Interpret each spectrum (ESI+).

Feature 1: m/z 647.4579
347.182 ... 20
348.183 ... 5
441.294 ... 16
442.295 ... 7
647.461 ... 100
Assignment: [M+H]+ of C42H63O3P; best candidate, uncertain: Irgafos 168, CC(C)(C)c1ccc(OP(Oc2ccc(C(C)(C)C)cc2C(C)(C)C)Oc2ccc(C(C)(C)C)cc2C(C)(C)C)c(C(C)(C)C)c1. Observed at 7.2 min.
Structure candidates for C42H63O3P [M+H]+, most likely first: Irgafos 168, CC(C)(C)c1ccc(OP(Oc2ccc(C(C)(C)C)cc2C(C)(C)C)Oc2ccc(C(C)(C)C)cc2C(C)(C)C)c(C(C)(C)C)c1: 60%; tris(2,6-ditert-butylphenyl) phosphite, CC(C)(C)c1cccc(C(C)(C)C)c1OP(Oc1c(C(C)(C)C)cccc1C(C)(C)C)Oc1c(C(C)(C)C)cccc1C(C)(C)C: 13%; CC(C)(C)C1=CC(C(C)(C)C)C(OP(Oc2ccc(C(C)(C)C)cc2C(C)(C)C)Oc2ccc(C(C)(C)C)cc2C(C)(C)C)=C=C1: 7%; tris(2,5-ditert-butylphenyl) phosphite, CC(C)(C)c1ccc(C(C)(C)C)c(OP(Oc2cc(C(C)(C)C)ccc2C(C)(C)C)Oc2cc(C(C)(C)C)ccc2C(C)(C)C)c1: 3%; none of these: 17%

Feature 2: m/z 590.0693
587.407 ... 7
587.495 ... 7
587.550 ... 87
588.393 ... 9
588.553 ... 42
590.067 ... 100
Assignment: Reads as inorganic or metal-containing ion. This scan alone may not settle the call. Observed at 8.6 min.

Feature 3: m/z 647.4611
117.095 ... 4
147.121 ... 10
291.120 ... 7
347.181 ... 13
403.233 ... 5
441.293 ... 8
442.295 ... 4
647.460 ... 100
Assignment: Tentatively Irgafos 168, CC(C)(C)c1ccc(OP(Oc2ccc(C(C)(C)C)cc2C(C)(C)C)Oc2ccc(C(C)(C)C)cc2C(C)(C)C)c(C(C)(C)C)c1 or a related isomer (C42H63O3P, [M+H]+). Likely class: Benzene and substituted derivatives. This scan alone may not settle the call. Observed at 7.4 min.
Structure candidates for C42H63O3P [M+H]+, most likely first: Irgafos 168, CC(C)(C)c1ccc(OP(Oc2ccc(C(C)(C)C)cc2C(C)(C)C)Oc2ccc(C(C)(C)C)cc2C(C)(C)C)c(C(C)(C)C)c1: 32%; tris(3,5-ditert-butylphenyl) phosphite, CC(C)(C)c1cc(OP(Oc2cc(C(C)(C)C)cc(C(C)(C)C)c2)Oc2cc(C(C)(C)C)cc(C(C)(C)C)c2)cc(C(C)(C)C)c1: 5%; tris(2,6-ditert-butylphenyl) phosphite, CC(C)(C)c1cccc(C(C)(C)C)c1OP(Oc1c(C(C)(C)C)cccc1C(C)(C)C)Oc1c(C(C)(C)C)cccc1C(C)(C)C: 3%; none of these: 60%

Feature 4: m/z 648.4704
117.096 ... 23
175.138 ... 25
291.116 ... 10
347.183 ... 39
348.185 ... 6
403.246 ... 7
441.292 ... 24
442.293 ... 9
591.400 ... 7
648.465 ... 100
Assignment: Tentative composition C42H64O3P+. The selected precursor is its M+1 isotope peak. Observed at 7.3 min.

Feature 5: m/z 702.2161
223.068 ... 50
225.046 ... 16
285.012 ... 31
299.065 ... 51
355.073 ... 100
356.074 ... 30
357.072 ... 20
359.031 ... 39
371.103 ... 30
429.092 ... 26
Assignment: Reads as siloxane background ion. Observed at 8.0 min.

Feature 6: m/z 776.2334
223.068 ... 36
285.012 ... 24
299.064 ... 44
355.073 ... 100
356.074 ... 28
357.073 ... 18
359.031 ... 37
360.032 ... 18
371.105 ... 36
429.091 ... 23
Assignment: Reads as siloxane background ion. Observed at 8.5 min.

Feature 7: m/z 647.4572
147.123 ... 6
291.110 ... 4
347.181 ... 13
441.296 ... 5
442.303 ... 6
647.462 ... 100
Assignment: Tentatively Irgafos 168, CC(C)(C)c1ccc(OP(Oc2ccc(C(C)(C)C)cc2C(C)(C)C)Oc2ccc(C(C)(C)C)cc2C(C)(C)C)c(C(C)(C)C)c1 or a related isomer (C42H63O3P, [M+H]+). Observed at 7.1 min.
Structure candidates for C42H63O3P [M+H]+, most likely first: Irgafos 168, CC(C)(C)c1ccc(OP(Oc2ccc(C(C)(C)C)cc2C(C)(C)C)Oc2ccc(C(C)(C)C)cc2C(C)(C)C)c(C(C)(C)C)c1: 38%; tris(2,6-ditert-butylphenyl) phosphite, CC(C)(C)c1cccc(C(C)(C)C)c1OP(Oc1c(C(C)(C)C)cccc1C(C)(C)C)Oc1c(C(C)(C)C)cccc1C(C)(C)C: 3%; tris(2,5-ditert-butylphenyl) phosphite, CC(C)(C)c1ccc(C(C)(C)C)c(OP(Oc2cc(C(C)(C)C)ccc2C(C)(C)C)Oc2cc(C(C)(C)C)ccc2C(C)(C)C)c1: 3%; none of these: 56%

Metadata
Species: Staphylococcus aureus
MS platform: maXis
Preparation in this study: Untargeted reversed-phase C18 HRLC-MS/MS on a maXis instrument.
Method: RP-C18 untargeted LC-MS/MS, maXis
Medium: RPMI
Study: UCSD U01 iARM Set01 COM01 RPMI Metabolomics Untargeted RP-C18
